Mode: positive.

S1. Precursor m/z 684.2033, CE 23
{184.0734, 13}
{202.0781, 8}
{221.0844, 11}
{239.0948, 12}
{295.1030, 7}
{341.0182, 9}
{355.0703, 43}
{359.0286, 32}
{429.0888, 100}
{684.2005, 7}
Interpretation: Reads as siloxane background ion. It comes off at 6.2 min.

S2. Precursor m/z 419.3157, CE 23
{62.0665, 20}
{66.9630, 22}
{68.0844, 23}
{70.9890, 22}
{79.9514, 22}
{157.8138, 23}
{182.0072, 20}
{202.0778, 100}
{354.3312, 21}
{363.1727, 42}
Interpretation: Tentative composition C26H43O4+. Some main peaks are unassigned, so the spectrum may be mixed. It comes off at 6.0 min.

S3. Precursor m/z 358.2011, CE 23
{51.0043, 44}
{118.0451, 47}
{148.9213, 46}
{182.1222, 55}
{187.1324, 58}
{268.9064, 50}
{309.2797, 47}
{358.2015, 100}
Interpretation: Ion formula C21H28NO4+; adduct and structure open. This scan alone may not settle the call. It comes off at 6.1 min.

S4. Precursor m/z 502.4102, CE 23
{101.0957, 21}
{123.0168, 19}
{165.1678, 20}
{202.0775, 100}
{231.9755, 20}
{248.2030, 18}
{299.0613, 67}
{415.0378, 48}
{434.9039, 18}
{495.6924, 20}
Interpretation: Reads as siloxane background ion. This scan alone may not settle the call. It comes off at 6.2 min.

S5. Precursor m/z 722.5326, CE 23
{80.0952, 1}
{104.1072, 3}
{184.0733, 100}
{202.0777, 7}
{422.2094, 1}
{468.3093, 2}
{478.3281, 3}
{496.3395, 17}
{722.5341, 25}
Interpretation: Peaks explained: 496.3395 C24H51NO7P+, 184.0733 C5H15NO4P+. Probably PS O-32:0, C38H76NO9P, as [M+H]+. It comes off at 6.1 min.

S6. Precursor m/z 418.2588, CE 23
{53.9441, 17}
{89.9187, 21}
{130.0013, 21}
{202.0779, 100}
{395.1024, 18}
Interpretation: Tentative composition C24H36NO5+. It comes off at 6.0 min.
Chance of each structure for C24H35NO5 [M+H]+: Decoquinate, CCCCCCCCCCOc1cc2c(O)c(C(=O)OCC)cnc2cc1OCC 30%; something else 70%

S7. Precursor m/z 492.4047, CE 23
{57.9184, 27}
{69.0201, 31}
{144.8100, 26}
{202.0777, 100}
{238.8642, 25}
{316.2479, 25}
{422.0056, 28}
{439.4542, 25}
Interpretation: Tentative composition C30H54NO4+. This scan alone may not settle the call. It comes off at 6.0 min.

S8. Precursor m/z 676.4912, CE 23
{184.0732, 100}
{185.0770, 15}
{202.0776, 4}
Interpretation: C36H71NO8P+; most likely C36H70NO8P as [M+H]+. No structure assigned. It comes off at 6.2 min.

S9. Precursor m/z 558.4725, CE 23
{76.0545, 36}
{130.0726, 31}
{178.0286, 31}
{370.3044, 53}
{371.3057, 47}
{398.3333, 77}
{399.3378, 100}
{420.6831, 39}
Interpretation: Tentative composition C32H64NO6+. It comes off at 6.1 min.

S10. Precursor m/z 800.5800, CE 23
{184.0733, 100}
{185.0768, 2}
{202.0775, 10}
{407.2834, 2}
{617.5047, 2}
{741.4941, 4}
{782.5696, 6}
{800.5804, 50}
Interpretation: Peaks explained: 782.5696 C44H81NO8P+, 184.0733 C5H15NO4P+. Probably PC 36:3;O, C44H82NO9P, as [M+H]+. It comes off at 6.2 min.

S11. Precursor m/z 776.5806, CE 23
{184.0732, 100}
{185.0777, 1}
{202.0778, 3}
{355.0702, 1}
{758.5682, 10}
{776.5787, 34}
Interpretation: Fragment formulas: 758.5682 C42H81NO8P+, 184.0732 C5H15NO4P+. Probably PC 34:1;O, C42H82NO9P, as [M+H]+. It comes off at 6.0 min.

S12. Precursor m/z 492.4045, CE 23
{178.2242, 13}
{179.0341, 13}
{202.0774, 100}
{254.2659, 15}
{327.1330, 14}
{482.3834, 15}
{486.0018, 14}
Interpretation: Tentative composition C30H54NO4+. This scan alone may not settle the call. It comes off at 6.2 min.

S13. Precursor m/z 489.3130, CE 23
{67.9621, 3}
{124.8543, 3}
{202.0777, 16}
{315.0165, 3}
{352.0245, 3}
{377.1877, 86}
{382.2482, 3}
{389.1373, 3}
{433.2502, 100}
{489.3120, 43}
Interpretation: Losses from the precursor: C4H8 to 433.2502. C29H46O4P+; most likely C29H45O4P as [M+H]+. No structure assigned. This scan alone may not settle the call. It comes off at 6.2 min.
Chance of each structure for C29H45O4P [M+H]+: bis(2,4-ditert-butylphenyl) methyl phosphate, COP(=O)(Oc1ccc(C(C)(C)C)cc1C(C)(C)C)Oc1ccc(C(C)(C)C)cc1C(C)(C)C 33%; something else 67%

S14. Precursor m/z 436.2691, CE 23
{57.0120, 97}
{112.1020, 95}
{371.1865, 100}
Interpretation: Tentative composition C24H38NO6+. Another ion of the same compound would help confirm this. It comes off at 6.1 min.

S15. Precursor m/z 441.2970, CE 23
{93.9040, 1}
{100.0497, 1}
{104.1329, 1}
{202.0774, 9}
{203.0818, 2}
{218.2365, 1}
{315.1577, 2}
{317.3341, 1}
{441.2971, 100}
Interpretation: Tentative composition C26H42NaO4+. Another ion of the same compound would help confirm this. The spectrum may be mixed. It comes off at 6.1 min.

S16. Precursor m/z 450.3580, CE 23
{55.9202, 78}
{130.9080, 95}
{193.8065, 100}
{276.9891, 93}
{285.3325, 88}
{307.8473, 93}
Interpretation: Tentative composition C27H48NO4+. This scan alone may not settle the call. Some main peaks are unassigned, so the spectrum may be mixed. It comes off at 6.1 min.

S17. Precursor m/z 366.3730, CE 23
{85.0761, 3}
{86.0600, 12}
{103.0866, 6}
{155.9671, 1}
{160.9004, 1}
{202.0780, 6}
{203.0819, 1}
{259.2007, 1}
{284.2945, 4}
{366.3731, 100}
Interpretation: Main product ions: 284.2945 C18H38NO+, 86.0600 C4H8NO+. Tentative composition C24H48NO+. It comes off at 6.2 min.
Chance of each structure for C24H47NO [M+H]+: N-cyclohexyloctadecanamide, CCCCCCCCCCCCCCCCCC(=O)NC1CCCCC1 43%; something else 57%

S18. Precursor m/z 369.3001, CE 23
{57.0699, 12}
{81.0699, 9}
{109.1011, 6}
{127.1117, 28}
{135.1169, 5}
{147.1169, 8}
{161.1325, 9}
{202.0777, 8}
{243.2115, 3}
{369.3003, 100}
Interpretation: Fragments: 127.1117 C8H15O+, 57.0699 C4H9+. Tentative composition C22H41O4+. May be an in-source fragment. It comes off at 6.0 min.

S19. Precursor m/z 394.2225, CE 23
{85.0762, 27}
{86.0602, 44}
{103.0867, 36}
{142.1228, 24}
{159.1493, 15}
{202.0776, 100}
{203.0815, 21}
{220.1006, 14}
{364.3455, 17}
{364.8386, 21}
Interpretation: Unknown. It comes off at 6.1 min.

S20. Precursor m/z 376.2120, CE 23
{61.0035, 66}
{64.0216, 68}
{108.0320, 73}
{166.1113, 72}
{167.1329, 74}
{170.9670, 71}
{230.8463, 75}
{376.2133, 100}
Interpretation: Tentative composition C21H30NO5+. Another ion of the same compound would help confirm this. Some main peaks are unassigned, so the spectrum may be mixed. It comes off at 6.1 min.

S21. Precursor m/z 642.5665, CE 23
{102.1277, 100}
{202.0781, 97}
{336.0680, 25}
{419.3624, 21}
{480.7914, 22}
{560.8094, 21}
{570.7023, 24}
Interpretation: Tentative composition C38H76NO6+. This scan alone may not settle the call. It comes off at 6.0 min.

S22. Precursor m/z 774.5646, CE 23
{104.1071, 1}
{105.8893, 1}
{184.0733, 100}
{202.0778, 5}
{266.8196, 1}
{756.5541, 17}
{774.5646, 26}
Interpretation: Losses from the precursor: H2O to 756.5541. Probably PC 34:2;O, C42H80NO9P, as [M+H]+. It comes off at 6.0 min.

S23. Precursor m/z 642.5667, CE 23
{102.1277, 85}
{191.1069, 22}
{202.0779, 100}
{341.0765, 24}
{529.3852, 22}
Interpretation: Tentative composition C38H76NO6+. This scan alone may not settle the call. It comes off at 6.2 min.

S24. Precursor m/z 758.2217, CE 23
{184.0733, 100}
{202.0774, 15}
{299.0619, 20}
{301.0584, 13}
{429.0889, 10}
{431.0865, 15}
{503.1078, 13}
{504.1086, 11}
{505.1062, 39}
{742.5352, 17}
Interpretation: Reads as siloxane background ion. This scan alone may not settle the call. It comes off at 6.2 min.

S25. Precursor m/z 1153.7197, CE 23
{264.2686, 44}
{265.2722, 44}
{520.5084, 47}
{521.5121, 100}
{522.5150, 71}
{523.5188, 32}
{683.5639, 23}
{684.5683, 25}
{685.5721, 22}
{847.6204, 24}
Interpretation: Assigned ions: 685.5721 C39H77N2O7+, 264.2686 C18H34N+. Ion formula C57H105N2O21+; adduct and structure open. Some main peaks are unassigned, so the spectrum may be mixed. It comes off at 6.0 min.

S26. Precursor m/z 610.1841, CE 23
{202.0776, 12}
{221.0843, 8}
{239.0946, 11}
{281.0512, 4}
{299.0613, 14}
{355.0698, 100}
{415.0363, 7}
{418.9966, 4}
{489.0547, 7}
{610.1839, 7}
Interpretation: Reads as siloxane background ion. It comes off at 6.2 min.

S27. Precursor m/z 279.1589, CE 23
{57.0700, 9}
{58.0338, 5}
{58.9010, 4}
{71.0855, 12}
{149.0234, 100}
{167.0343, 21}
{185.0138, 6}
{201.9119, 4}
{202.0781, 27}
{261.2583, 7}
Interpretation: Main product ions: 167.0343 C8H7O4+, 149.0234 C8H5O3+, 71.0855 C5H11+, 57.0700 C4H9+. Tentatively MEHP, CCCCC(CC)COC(=O)c1ccccc1C(=O)O or a related isomer (C16H22O4, [M+H]+). It comes off at 6.1 min.
Chance of each structure for C16H22O4 [M+H]+: MEHP, CCCCC(CC)COC(=O)c1ccccc1C(=O)O 32%; Octyl hydrogen phthalate, CCCCCCCCOC(=O)c1ccccc1C(=O)O 4%; something else 64%

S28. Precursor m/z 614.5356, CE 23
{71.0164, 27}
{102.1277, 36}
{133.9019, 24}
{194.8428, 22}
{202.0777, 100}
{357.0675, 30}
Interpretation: Ion formula C36H72NO6+; adduct and structure open. This scan alone may not settle the call. It comes off at 6.0 min.

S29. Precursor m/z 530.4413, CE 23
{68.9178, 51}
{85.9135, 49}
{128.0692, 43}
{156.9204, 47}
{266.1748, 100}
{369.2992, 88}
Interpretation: Main product ions: 369.2992 C22H41O4+, 266.1748 C15H24NO3+. Tentative composition C30H60NO6+. It comes off at 6.1 min.

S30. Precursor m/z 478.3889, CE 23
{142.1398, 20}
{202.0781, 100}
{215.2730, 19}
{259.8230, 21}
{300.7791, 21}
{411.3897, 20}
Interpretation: Tentative composition C29H52NO4+. It comes off at 6.1 min.

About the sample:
Organism: Homo sapiens
Instrument: Thermo Orbitrap Exploris 240
Material: cultured fibroblast cells
Strain: HFF-hTERT fibroblasts
Time: 72 hours post infection
Treatment: HCMV infection (TB40/E-GFP)
Sample: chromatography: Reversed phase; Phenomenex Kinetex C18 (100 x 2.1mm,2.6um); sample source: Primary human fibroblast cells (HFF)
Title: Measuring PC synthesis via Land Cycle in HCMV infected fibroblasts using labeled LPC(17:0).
